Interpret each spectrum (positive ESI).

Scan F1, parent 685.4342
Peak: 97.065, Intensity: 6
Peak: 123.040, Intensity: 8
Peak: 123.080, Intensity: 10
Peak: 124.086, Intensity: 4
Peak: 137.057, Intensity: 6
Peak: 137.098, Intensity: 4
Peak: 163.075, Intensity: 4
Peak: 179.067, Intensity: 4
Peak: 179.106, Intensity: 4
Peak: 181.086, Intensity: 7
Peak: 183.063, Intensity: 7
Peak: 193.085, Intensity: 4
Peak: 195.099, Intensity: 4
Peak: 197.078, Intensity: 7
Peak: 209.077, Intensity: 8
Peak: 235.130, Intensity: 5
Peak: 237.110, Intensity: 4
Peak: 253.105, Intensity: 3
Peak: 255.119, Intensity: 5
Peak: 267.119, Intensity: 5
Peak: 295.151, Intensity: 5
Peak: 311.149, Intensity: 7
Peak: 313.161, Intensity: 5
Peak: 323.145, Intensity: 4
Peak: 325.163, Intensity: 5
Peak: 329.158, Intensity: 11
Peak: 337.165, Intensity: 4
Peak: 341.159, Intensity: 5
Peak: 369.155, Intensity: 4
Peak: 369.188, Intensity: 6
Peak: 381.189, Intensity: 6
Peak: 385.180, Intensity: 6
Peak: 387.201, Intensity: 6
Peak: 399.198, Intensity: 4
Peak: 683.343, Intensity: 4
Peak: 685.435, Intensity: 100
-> Ion formula C42H63NaO4P+; adduct and structure open. Another ion of the same compound would help confirm this. tR 11.0 min.

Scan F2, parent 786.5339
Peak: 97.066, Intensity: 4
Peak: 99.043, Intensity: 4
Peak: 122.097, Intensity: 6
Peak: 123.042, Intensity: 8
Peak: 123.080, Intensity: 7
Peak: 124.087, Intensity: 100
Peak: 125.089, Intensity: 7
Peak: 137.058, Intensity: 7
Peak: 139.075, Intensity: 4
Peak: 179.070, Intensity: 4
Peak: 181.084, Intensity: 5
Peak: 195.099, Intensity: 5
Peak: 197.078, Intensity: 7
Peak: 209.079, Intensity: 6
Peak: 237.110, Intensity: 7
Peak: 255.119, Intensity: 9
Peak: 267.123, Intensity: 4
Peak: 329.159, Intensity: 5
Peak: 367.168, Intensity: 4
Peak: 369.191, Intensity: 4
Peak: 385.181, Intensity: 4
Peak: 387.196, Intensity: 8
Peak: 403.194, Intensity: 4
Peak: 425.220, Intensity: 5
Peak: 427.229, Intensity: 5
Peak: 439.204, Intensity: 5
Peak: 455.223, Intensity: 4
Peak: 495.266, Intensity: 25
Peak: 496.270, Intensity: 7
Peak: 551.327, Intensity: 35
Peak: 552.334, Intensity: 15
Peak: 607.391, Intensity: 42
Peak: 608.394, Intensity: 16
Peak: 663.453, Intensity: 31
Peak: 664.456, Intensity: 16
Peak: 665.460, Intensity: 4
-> Small ions: 122.097 C8H12N+. Formula: undetermined. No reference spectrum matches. tR 11.0 min.

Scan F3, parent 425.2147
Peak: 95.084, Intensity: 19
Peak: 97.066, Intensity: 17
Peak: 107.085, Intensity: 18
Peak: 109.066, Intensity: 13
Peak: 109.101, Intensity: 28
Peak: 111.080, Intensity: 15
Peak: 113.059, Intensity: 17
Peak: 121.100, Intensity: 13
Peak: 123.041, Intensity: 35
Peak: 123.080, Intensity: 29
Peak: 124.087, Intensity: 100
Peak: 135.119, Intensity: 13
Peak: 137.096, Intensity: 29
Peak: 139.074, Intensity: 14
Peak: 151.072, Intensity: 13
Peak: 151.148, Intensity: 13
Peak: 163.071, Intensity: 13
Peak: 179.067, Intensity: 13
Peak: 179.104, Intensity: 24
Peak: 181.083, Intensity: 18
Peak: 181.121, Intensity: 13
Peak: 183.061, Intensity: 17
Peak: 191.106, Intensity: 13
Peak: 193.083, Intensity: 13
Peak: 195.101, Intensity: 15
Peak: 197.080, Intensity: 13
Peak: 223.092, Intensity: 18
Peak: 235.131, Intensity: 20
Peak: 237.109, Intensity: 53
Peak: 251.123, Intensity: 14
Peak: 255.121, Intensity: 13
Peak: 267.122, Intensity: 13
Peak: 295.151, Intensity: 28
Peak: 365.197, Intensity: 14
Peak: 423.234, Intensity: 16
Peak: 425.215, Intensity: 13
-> Tentative composition C20H34NaO8+. This spectrum alone may not be enough to confirm it. (p = 0.57). tR 11.1 min.
Annotated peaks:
107.085 C8H11+
109.101 C8H13+
111.080 C7H11O+
113.059 C6H9O2+
151.148 C11H19+
181.121 C11H17O2+
191.106 C12H15O2+
365.197 C20H29O6+
425.215 precursor

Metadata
Acquired on: maXis
Run type: blank
Method: RP-HPLC C18, LC-MS/MS, maXis
Project: HE test - plasma - untargeted MS
